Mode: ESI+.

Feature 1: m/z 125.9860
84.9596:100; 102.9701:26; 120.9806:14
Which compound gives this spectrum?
Likely calcium adduct ion: CaC3H4NO2+. Estimated probability 0.65. Observed at 143 s.

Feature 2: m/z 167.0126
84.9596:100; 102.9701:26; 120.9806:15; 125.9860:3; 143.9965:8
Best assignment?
Likely inorganic or metal-containing ion. Estimated probability 0.80. Observed at 147 s.

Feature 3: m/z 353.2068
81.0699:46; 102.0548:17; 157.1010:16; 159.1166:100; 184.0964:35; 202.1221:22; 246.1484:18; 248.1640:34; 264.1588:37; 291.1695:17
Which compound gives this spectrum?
C18H29N2O5+; most likely C18H28N2O5 as [M+H]+. No structure assigned. This scan alone may not settle the call. Estimated probability 0.77. Observed at 150 s.
Peaks:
81.0699 = C6H9+
102.0548 = C4H8NO2+
157.1010 = C12H13+ (loss of C6H16N2O5)
159.1166 = C12H15+ (loss of C6H14N2O5)
184.0964 = C9H14NO3+ (loss of C9H15NO2)
202.1221 = C13H16NO+ (loss of C5H13NO4)
246.1484 = C15H20NO2+ (loss of C3H9NO3)
248.1640 = C15H22NO2+ (loss of C3H7NO3)
264.1588 = C15H22NO3+ (loss of C3H7NO2)
291.1695 = C16H23N2O3+ (loss of C2H6O2)

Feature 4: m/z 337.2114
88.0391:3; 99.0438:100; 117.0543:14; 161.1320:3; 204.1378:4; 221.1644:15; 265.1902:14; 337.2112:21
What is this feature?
C18H29N2O4+; most likely C18H28N2O4 as [M+H]+. No structure assigned. Estimated probability 0.86. Observed at 152 s.
Peaks:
99.0438 = C5H7O2+
117.0543 = C5H9O3+
204.1378 = C13H18NO+ (loss of C5H11NO3)
221.1644 = C13H21N2O+ (loss of C5H8O3)
265.1902 = C15H25N2O2+ (loss of C3H4O2)
337.2112 = C18H29N2O4+ precursor

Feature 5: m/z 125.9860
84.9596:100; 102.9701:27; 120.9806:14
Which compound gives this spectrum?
Likely calcium adduct ion: CaC3H4NO2+. Estimated probability 0.65. Observed at 154 s.

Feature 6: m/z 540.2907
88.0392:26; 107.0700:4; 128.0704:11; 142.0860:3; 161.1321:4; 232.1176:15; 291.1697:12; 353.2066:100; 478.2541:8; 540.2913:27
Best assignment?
C26H42N3O9+; most likely C26H41N3O9 as [M+H]+. No structure assigned. This ion alone may not settle the call. Estimated probability 0.79. Observed at 156 s.
Peaks:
88.0392 = C3H6NO2+
128.0704 = C6H10NO2+
232.1176 = C10H18NO5+
291.1697 = C16H23N2O3+
353.2066 = C18H29N2O5+ (loss of C8H13NO4)
478.2541 = C24H36N3O7+ (loss of C2H6O2)
540.2913 = C26H42N3O9+ precursor

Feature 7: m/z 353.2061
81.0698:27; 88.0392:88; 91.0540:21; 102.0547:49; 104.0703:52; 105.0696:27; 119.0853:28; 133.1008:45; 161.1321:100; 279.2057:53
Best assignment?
Best ion formula, uncertain: C18H29N2O5+. Estimated probability 0.87. Observed at 162 s.
Peaks:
81.0698 = C6H9+
88.0392 = C3H6NO2+
91.0540 = C7H7+
102.0547 = C4H8NO2+
104.0703 = C4H10NO2+
105.0696 = C8H9+
119.0853 = C9H11+
133.1008 = C10H13+
161.1321 = C12H17+ (loss of C6H12N2O5)
279.2057 = C16H27N2O2+ (loss of C2H2O3)

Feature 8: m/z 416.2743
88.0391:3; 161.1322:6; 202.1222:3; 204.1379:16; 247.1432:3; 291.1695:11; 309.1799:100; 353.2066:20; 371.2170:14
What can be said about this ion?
Mass differences fit C2H7N to 371.2170. By mass alone: 161.1322 C12H17+. Observed at 162 s.

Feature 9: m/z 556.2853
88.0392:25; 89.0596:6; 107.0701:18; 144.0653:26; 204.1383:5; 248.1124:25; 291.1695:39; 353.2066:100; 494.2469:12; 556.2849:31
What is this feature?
Mass differences fit C8H13NO5 to 353.2066. By mass alone: 144.0653 C6H10NO3+, 107.0701 C4H11O3+, 89.0596 C4H9O2+, 88.0392 C3H6NO2+. Tentative formulas, best first: C26H42N3O10+ (score 0.09, explains 100%). Observed at 163 s.

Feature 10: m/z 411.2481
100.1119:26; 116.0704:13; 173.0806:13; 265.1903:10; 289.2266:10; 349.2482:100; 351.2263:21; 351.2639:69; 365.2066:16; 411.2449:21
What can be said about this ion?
Mass differences fit C2H6O to 365.2066, C2H4O2 to 351.2263, C6H10O4 to 265.1903. Tentative formulas, best first: C21H35N2O6+ (score 0.65, explains 100%). Under C21H35N2O6+: peaks explained: 365.2066 C19H29N2O5+, 351.2263 C19H31N2O4+, 349.2482 C20H33N2O3+, 289.2266 C18H29N2O+, 265.1903 C15H25N2O2+, 173.0806 C8H13O4+, 116.0704 C5H10NO2+, 100.1119 C6H14N+. Observed at 164 s.

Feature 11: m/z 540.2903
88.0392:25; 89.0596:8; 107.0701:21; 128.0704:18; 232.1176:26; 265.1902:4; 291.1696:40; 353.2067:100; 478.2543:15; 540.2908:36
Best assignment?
C26H42N3O9+; most likely C26H41N3O9 as [M+H]+. No structure assigned. This ion alone may not settle the call. Estimated probability 0.90. Observed at 167 s.
Peaks:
88.0392 = C3H6NO2+
89.0596 = C4H9O2+
107.0701 = C4H11O3+
128.0704 = C6H10NO2+
232.1176 = C10H18NO5+
265.1902 = C15H25N2O2+
291.1696 = C16H23N2O3+
353.2067 = C18H29N2O5+ (loss of C8H13NO4)
478.2543 = C24H36N3O7+ (loss of C2H6O2)
540.2908 = C26H42N3O9+ precursor

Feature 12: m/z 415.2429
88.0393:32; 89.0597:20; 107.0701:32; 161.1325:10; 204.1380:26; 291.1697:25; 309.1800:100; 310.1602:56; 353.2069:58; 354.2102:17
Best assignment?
Best ion formula, uncertain: C20H35N2O7+. This ion alone may not settle the call. Estimated probability 0.63. Observed at 168 s.
Peaks:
88.0393 = C3H6NO2+
89.0597 = C4H9O2+
107.0701 = C4H11O3+
161.1325 = C12H17+
204.1380 = C13H18NO+
309.1800 = C16H25N2O4+ (loss of C4H10O3)
353.2069 = C18H29N2O5+ (loss of C2H6O2)

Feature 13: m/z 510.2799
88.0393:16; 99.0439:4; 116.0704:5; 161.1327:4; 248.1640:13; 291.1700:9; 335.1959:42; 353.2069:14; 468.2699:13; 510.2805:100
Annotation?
Mass differences fit C2H2O to 468.2699. By mass alone: 161.1327 C12H17+, 116.0704 C5H10NO2+, 99.0439 C5H7O2+, 88.0393 C3H6NO2+. Tentative formulas, best first: C25H40N3O8+ (score 0.23, explains 98%). Observed at 172 s.

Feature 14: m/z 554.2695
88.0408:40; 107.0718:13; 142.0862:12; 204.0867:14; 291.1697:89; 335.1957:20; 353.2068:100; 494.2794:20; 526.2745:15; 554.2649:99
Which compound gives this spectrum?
Mass differences fit CO to 526.2745. By mass alone: 142.0862 C7H12NO2+. Observed at 174 s.

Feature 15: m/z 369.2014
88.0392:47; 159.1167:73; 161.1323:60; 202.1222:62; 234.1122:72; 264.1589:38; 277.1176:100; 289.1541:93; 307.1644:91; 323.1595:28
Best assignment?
C18H29N2O6+; most likely C18H28N2O6 as [M+H]+. No structure assigned. Estimated probability 0.74. Observed at 175 s.
Peaks:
88.0392 = C3H6NO2+
159.1167 = C12H15+
161.1323 = C12H17+
202.1222 = C13H16NO+ (loss of C5H13NO5)
234.1122 = C13H16NO3+ (loss of C5H13NO3)
264.1589 = C15H22NO3+ (loss of C3H7NO3)
289.1541 = C16H21N2O3+ (loss of C2H8O3)
307.1644 = C16H23N2O4+ (loss of C2H6O2)
323.1595 = C16H23N2O5+ (loss of C2H6O)

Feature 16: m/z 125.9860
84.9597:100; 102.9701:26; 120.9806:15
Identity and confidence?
Likely calcium adduct ion: CaC3H4NO2+. Estimated probability 0.65. Observed at 178 s.

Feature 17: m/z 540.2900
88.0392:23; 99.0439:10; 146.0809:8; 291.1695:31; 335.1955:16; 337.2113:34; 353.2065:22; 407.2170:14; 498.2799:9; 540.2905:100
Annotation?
Mass differences fit C2H2O to 498.2799, C8H13NO5 to 337.2113. By mass alone: 146.0809 C6H12NO3+, 99.0439 C5H7O2+, 88.0392 C3H6NO2+. Tentative formulas, best first: C26H42N3O9+ (score 0.47, explains 100%). Observed at 183 s.

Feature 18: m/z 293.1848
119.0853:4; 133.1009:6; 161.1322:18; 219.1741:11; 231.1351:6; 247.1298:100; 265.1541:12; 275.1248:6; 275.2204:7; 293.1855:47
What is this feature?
Best ion formula, uncertain: C16H25N2O3+. This scan alone may not settle the call. Observed at 186 s.

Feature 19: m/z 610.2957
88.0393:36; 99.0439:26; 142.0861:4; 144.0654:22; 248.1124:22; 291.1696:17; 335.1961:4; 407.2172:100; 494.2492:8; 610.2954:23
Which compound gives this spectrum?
Mass differences fit C8H13NO5 to 407.2172. By mass alone: 144.0654 C6H10NO3+, 99.0439 C5H7O2+, 88.0393 C3H6NO2+. Tentative formulas, best first: C29H44N3O11+ (score 0.10, explains 100%). Observed at 188 s.

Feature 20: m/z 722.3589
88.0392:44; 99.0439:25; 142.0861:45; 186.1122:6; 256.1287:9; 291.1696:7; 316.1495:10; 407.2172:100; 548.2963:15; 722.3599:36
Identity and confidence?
By mass alone: 142.0861 C7H12NO2+, 99.0439 C5H7O2+, 88.0392 C3H6NO2+. Observed at 189 s.

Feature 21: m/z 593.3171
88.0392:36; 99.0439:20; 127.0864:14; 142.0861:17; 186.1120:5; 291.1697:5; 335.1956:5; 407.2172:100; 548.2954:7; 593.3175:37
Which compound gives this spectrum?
By mass alone: 142.0861 C7H12NO2+, 127.0864 C6H11N2O+, 99.0439 C5H7O2+, 88.0392 C3H6NO2+. Tentative formulas, best first: C29H45N4O9+ (score 0.08, explains 100%). Observed at 189 s.

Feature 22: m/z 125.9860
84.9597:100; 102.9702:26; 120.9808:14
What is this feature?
Likely calcium adduct ion: CaC3H4NO2+. Estimated probability 0.65. Observed at 192 s.

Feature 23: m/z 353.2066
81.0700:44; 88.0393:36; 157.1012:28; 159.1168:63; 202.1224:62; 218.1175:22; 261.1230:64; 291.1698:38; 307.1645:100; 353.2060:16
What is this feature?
Best ion formula, uncertain: C18H29N2O5+. Estimated probability 0.65. Observed at 192 s.
Peaks:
81.0700 = C6H9+
88.0393 = C3H6NO2+
157.1012 = C12H13+ (loss of C6H16N2O5)
159.1168 = C12H15+ (loss of C6H14N2O5)
202.1224 = C13H16NO+ (loss of C5H13NO4)
218.1175 = C13H16NO2+ (loss of C5H13NO3)
291.1698 = C16H23N2O3+ (loss of C2H6O2)
307.1645 = C16H23N2O4+ (loss of C2H6O)
353.2060 = C18H29N2O5+ precursor

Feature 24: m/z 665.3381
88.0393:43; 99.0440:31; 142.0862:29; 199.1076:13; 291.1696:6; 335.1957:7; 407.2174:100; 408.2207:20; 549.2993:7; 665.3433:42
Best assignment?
By mass alone: 142.0862 C7H12NO2+, 99.0440 C5H7O2+, 88.0393 C3H6NO2+. Observed at 195 s.

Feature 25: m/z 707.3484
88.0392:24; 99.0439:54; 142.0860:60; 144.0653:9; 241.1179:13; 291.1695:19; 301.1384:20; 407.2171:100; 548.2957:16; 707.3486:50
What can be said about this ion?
By mass alone: 144.0653 C6H10NO3+, 142.0860 C7H12NO2+, 99.0439 C5H7O2+, 88.0392 C3H6NO2+. Observed at 196 s.

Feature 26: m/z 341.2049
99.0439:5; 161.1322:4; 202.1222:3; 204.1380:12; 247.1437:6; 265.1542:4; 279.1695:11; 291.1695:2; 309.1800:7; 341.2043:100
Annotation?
Mass differences fit CH4O to 309.1800. Tentative formulas, best first: C17H29N2O5+ (score 0.71, explains 95%). The first would be C17H28N2O5 as [M+H]+. Under C17H29N2O5+: assigned ions: 309.1800 C16H25N2O4+, 291.1695 C16H23N2O3+, 279.1695 C15H23N2O3+, 265.1542 C14H21N2O3+, 247.1437 C14H19N2O2+, 204.1380 C13H18NO+, 161.1322 C12H17+, 99.0439 C5H7O2+. Observed at 199 s.

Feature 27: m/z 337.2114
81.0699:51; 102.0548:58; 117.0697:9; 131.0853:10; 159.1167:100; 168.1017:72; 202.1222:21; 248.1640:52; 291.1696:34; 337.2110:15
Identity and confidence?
C18H29N2O4+; most likely C18H28N2O4 as [M+H]+. No structure assigned. Estimated probability 0.84. Observed at 200 s.
Peaks:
81.0699 = C6H9+
102.0548 = C4H8NO2+
117.0697 = C9H9+
131.0853 = C10H11+
159.1167 = C12H15+ (loss of C6H14N2O4)
168.1017 = C9H14NO2+ (loss of C9H15NO2)
202.1222 = C13H16NO+ (loss of C5H13NO3)
248.1640 = C15H22NO2+ (loss of C3H7NO2)
291.1696 = C16H23N2O3+ (loss of C2H6O)
337.2110 = C18H29N2O4+ precursor

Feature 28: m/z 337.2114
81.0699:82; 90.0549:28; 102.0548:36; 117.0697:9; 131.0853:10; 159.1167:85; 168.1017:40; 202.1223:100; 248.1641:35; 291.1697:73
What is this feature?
C18H29N2O4+; most likely C18H28N2O4 as [M+H]+. No structure assigned. Estimated probability 0.84. Observed at 206 s.
Peaks:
81.0699 = C6H9+
90.0549 = C3H8NO2+
102.0548 = C4H8NO2+
117.0697 = C9H9+
131.0853 = C10H11+
159.1167 = C12H15+ (loss of C6H14N2O4)
168.1017 = C9H14NO2+ (loss of C9H15NO2)
202.1223 = C13H16NO+ (loss of C5H13NO3)
248.1641 = C15H22NO2+ (loss of C3H7NO2)
291.1697 = C16H23N2O3+ (loss of C2H6O)

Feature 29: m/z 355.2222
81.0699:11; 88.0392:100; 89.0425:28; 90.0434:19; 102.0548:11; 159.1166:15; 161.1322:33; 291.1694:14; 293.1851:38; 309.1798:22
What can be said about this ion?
Mass differences fit C2H6O to 309.1798. Tentative formulas, best first: C18H31N2O5+ (score 0.87, explains 81%). The first would be C18H30N2O5 as [M+H]+. Under C18H31N2O5+: fragment formulas: 309.1798 C16H25N2O4+, 293.1851 C16H25N2O3+, 291.1694 C16H23N2O3+, 161.1322 C12H17+, 159.1166 C12H15+, 102.0548 C4H8NO2+, 88.0392 C3H6NO2+, 81.0699 C6H9+. Observed at 207 s.

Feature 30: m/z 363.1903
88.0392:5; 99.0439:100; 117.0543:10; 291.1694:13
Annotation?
C19H27N2O5+; most likely C19H26N2O5 as [M+H]+. No structure assigned. Estimated probability 0.85. Observed at 208 s.
Peaks:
88.0392 = C3H6NO2+
99.0439 = C5H7O2+
117.0543 = C5H9O3+
291.1694 = C16H23N2O3+ (loss of C3H4O2)

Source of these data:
Species: Homo sapiens
Mass spectrometer: Q Exactive
Material: tooth powder
Method: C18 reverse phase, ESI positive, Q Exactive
Clinical group: no disease reported
Extract: methanol-water (1:1)
Title: phase2 1000 teeth
Tags: Teeth, Stains
Accession: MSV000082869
